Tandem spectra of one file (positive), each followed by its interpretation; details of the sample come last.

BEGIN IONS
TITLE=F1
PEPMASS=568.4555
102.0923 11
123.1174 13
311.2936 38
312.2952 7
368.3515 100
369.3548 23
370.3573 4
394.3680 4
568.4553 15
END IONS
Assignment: Likely formula C33H61NO6 ([M+H]+, ion C33H62NO6+). Retention 443 s.
Structure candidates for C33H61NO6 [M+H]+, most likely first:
CCCCCCCCCCCCCCCCCC(=O)OCCN1C(C)(C)CC(OC(=O)CCC(=O)O)CC1(C)C (in silico) (0.21)
none of these (0.79)
Annotated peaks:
102.0923 C5H12NO+
123.1174 C9H15+
311.2936 C20H39O2+
368.3515 C23H46NO2+
394.3680 C25H48NO2+
568.4553 C33H62NO6+ precursor

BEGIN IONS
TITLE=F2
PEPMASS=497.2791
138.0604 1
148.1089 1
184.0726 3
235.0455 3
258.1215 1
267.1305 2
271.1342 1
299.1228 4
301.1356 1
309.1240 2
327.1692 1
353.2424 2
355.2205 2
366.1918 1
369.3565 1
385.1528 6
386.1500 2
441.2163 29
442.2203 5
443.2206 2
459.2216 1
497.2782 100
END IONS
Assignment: Tentatively Cc1c(C)c(S(=O)(=O)NC(N)=NCCCC(N)C(=O)OC(C)(C)C)c(C)c2c1OC(C)(C)CC2 (C24H40N4O5S, [M+H]+). A better scan would help confirm this. Retention 421 s.
Structure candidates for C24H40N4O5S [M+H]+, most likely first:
Cc1c(C)c(S(=O)(=O)NC(N)=NCCCC(N)C(=O)OC(C)(C)C)c(C)c2c1OC(C)(C)CC2 (0.54)
none of these (0.46)
Annotated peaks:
184.0726 C7H10N3O3+
309.1240 C10H21N4O5S+
353.2424 C19H33N2O4+
355.2205 C22H31N2S+
385.1528 C16H25N4O5S+
441.2163 C20H33N4O5S+
497.2782 C24H41N4O5S+ precursor

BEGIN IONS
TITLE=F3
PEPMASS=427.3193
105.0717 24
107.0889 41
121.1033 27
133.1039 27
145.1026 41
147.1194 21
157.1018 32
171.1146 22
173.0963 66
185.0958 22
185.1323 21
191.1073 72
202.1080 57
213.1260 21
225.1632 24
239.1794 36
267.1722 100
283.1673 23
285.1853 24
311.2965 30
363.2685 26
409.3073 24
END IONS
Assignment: Ion formula C28H43O3+; adduct and structure open. Retention 426 s.

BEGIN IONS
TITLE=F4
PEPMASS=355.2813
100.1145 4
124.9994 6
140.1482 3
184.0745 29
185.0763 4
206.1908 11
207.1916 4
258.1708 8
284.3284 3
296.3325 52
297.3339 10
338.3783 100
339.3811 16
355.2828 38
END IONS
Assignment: Ion formula probably C21H39O4+. A better scan would help confirm this. Much of the strong signal is not assigned to this ion. Retention 424 s.

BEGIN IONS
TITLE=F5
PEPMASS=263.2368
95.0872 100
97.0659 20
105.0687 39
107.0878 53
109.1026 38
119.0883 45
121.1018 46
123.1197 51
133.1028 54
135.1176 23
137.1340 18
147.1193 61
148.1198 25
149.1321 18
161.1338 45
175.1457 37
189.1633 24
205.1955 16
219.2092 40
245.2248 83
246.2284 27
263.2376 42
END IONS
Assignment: Ion formula C18H31O+; adduct and structure open. A better scan would help confirm this. Retention 444 s.

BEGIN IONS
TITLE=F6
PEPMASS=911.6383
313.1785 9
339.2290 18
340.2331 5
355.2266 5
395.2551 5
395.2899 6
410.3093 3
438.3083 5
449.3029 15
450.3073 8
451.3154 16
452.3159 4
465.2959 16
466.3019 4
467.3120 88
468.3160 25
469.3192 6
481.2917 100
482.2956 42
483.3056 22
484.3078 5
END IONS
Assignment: Ion formula probably C56H88NaO8+. Retention 442 s.
Annotated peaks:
313.1785 C18H26NaO3+
339.2290 C21H32NaO2+
395.2551 C24H36NaO3+
449.3029 C28H42NaO3+
467.3120 C28H44NaO4+

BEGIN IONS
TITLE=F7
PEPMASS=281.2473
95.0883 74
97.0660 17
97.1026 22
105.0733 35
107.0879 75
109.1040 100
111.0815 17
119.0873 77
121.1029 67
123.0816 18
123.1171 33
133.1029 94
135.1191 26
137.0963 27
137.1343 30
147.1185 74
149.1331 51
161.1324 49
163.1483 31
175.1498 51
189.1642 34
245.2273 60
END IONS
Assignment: Ion formula C18H33O2+; adduct and structure open. This ion alone may not settle the call. Much of the strong signal is not assigned to this ion. Retention 445 s.

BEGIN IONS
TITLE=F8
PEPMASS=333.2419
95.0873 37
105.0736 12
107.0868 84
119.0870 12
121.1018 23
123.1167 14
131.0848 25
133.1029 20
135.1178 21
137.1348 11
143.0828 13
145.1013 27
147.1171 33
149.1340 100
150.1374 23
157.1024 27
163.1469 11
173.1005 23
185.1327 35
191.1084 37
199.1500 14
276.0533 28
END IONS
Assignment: Likely formula C21H32O3 ([M+H]+, ion C21H33O3+). Retention 440 s.
Structure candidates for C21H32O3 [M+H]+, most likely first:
Demethylincisterol A3, CC(C)C(C)C=CC(C)C1CCC2C3=CC(=O)OC3(O)CCC21C (0.24)
Camphosterol A, CC(C=CC(C)C1CCC2C3=CC(=O)OC3CCC21C)C(C)CO (0.05)
none of these (0.71)
Annotated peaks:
107.0868 C8H11+
119.0870 C9H11+
121.1018 C9H13+
123.1167 C9H15+
135.1178 C10H15+
145.1013 C11H13+
147.1171 C11H15+
149.1340 C11H17+
157.1024 C12H13+
185.1327 C14H17+
191.1084 C12H15O2+
199.1500 C15H19+

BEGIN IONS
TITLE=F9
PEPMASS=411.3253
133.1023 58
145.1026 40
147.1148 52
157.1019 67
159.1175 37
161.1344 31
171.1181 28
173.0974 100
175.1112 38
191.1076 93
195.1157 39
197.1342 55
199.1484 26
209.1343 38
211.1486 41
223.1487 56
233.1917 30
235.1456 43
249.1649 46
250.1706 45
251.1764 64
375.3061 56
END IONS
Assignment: Ion formula probably C28H43O2+. Likely class: Steroids and steroid derivatives. Retention 447 s.
Annotated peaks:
133.1023 C10H13+
145.1026 C11H13+
157.1019 C12H13+
159.1175 C12H15+
171.1181 C13H15+
173.0974 C12H13O+
175.1112 C12H15O+
191.1076 C12H15O2+
197.1342 C15H17+
199.1484 C15H19+
209.1343 C16H17+
211.1486 C16H19+
223.1487 C17H19+
233.1917 C16H25O+
375.3061 C28H39+

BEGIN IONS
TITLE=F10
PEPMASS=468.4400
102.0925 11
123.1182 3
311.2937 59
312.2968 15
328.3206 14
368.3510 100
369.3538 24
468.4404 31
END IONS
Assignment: Ion formula C29H58NO3+; adduct and structure open. Retention 438 s.

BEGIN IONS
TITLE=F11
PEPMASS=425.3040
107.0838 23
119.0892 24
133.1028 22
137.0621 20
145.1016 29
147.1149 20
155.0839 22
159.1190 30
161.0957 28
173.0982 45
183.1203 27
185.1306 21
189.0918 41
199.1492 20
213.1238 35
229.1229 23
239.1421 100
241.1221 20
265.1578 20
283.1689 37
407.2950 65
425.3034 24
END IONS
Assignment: Ion formula probably C28H41O3+. Retention 455 s.

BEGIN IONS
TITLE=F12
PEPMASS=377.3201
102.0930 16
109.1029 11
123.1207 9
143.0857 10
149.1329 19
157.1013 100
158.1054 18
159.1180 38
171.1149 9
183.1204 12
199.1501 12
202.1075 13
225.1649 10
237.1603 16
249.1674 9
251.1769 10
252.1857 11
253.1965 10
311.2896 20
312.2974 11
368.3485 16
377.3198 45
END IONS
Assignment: Ion formula probably C28H41+. A better scan would help confirm this. Retention 418 s.
Annotated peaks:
143.0857 C11H11+
149.1329 C11H17+
157.1013 C12H13+
159.1180 C12H15+
199.1501 C15H19+
225.1649 C17H21+
253.1965 C19H25+
377.3198 C28H41+ precursor

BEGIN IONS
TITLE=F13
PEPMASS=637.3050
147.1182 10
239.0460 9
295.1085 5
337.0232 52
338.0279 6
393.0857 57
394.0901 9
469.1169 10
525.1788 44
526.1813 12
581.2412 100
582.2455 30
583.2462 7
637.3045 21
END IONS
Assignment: Ion formula probably C33H51O8P2+. Retention 452 s.
Structure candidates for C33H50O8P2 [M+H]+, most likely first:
CC(C)(C)c1ccc(OP2(=O)OCC3(CO2)COP(=O)(Oc2ccc(C(C)(C)C)cc2C(C)(C)C)OC3)c(C(C)(C)C)c1 (0.47)
none of these (0.53)
Annotated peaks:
147.1182 C11H15+
393.0857 C15H23O8P2+
469.1169 C21H27O8P2+
525.1788 C25H35O8P2+
581.2412 C29H43O8P2+
637.3045 C33H51O8P2+ precursor

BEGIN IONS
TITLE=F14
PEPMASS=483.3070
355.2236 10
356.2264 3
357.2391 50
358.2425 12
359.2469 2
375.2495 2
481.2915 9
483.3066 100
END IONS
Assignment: Ion formula probably C28H44NaO5+. Retention 445 s.
Structure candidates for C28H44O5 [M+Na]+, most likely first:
Chaxine D, CC(C)C(C)CCC(C)C1CCC2C(=CC(=O)OC3(C)CCC(O)CC3=O)C(=O)CCC21C (0.23)
none of these (0.77)
Annotated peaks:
355.2236 C21H32NaO3+
357.2391 C21H34NaO3+
375.2495 C21H36NaO4+
483.3066 C28H44NaO5+ precursor

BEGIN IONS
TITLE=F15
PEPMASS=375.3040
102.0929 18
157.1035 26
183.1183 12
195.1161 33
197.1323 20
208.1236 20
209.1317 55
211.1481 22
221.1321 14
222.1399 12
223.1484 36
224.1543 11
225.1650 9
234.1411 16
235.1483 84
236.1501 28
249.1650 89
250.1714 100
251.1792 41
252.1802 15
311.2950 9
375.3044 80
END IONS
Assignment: Ion formula probably C28H39+. A better scan would help confirm this. Retention 447 s.
Annotated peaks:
183.1183 C14H15+
197.1323 C15H17+
211.1481 C16H19+
221.1321 C17H17+
222.1399 C17H18+•
223.1484 C17H19+
225.1650 C17H21+
234.1411 C18H18+•
235.1483 C18H19+
249.1650 C19H21+
250.1714 C19H22+•
251.1792 C19H23+
375.3044 C28H39+ precursor

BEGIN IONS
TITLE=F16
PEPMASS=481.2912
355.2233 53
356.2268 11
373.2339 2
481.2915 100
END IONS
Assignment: Likely formula C28H42O5 ([M+Na]+, ion C28H42NaO5+). A better scan would help confirm this. Retention 437 s.
Structure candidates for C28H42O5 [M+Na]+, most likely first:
Chaxine B, CC(C)C(C)C=CC(C)C1CCC2C(=CC(=O)OC3(C)CCC(O)CC3=O)C(=O)CCC21C (0.29)
none of these (0.71)
Annotated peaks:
355.2233 C21H32NaO3+
481.2915 C28H42NaO5+ precursor

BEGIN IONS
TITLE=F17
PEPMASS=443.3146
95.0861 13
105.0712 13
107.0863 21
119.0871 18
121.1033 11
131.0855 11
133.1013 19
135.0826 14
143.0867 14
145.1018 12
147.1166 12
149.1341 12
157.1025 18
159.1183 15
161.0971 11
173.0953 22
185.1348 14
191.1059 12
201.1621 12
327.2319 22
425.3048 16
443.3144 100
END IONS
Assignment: Ion formula C28H43O4+; adduct and structure open. Retention 458 s.
Annotated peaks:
95.0861 C7H11+
105.0712 C8H9+
107.0863 C8H11+
119.0871 C9H11+
131.0855 C10H11+
133.1013 C10H13+
143.0867 C11H11+
145.1018 C11H13+
147.1166 C11H15+
157.1025 C12H13+
159.1183 C12H15+
161.0971 C11H13O+
327.2319 C22H31O2+
425.3048 C28H41O3+
443.3144 C28H43O4+ precursor

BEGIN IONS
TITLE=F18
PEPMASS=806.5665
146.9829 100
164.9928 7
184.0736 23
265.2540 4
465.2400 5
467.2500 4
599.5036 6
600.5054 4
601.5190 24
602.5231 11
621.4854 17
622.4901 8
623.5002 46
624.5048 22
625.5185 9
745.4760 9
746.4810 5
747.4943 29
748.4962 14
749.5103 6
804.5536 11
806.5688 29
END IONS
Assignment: Ion formula probably C44H82NNaO8P+. Retention 462 s.
Annotated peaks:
146.9829 C2H5NaO4P+
164.9928 C2H7NaO5P+
465.2400 C23H39NaO6P+
747.4943 C41H73NaO8P+
749.5103 C41H75NaO8P+
806.5688 C44H82NNaO8P+ precursor

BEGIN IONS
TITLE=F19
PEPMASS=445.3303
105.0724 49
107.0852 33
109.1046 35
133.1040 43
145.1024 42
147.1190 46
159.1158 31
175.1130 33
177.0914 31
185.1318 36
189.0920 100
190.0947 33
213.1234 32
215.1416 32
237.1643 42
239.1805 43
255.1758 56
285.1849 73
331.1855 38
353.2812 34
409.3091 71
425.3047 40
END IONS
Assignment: Ion formula probably C28H45O4+. Retention 448 s.

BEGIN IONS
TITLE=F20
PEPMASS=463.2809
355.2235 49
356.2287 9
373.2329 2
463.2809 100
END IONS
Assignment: Likely formula C28H40O4 ([M+Na]+, ion C28H40NaO4+). Retention 464 s.
Structure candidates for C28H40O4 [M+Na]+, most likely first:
Jiangxienone, CC(C)C(C)C=CC(C)C1CCC2C(=CC(=O)OC3(C)CCC=CC3=O)C(=O)CCC21C (0.48)
none of these (0.52)
Annotated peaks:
355.2235 C21H32NaO3+
463.2809 C28H40NaO4+ precursor

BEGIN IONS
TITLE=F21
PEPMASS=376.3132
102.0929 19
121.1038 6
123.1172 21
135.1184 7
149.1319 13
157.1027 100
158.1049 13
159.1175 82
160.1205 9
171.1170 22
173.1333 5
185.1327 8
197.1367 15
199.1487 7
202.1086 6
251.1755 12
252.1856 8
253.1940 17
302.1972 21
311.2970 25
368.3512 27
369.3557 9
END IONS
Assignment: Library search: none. Formula: undetermined. Fragments with one fitting formula: 173.1333 C13H17+, 171.1170 C13H15+, 159.1175 C12H15+, 157.1027 C12H13+, 135.1184 C10H15+, 123.1172 C9H15+. Retention 428 s.

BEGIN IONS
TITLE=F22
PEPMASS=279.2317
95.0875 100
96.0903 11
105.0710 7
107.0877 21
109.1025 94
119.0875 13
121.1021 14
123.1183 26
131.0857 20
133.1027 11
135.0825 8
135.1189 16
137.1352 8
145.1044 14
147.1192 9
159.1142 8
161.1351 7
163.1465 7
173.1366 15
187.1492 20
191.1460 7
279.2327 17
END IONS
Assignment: Ion formula C18H31O2+; adduct and structure open. A better scan would help confirm this. Much of the strong signal is not assigned to this ion. Retention 422 s.

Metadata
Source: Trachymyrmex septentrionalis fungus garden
Instrument: maXis
Method: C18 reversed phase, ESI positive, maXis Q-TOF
Extract: dichloromethane:methanol 2:1
Material: fungus garden
Dataset: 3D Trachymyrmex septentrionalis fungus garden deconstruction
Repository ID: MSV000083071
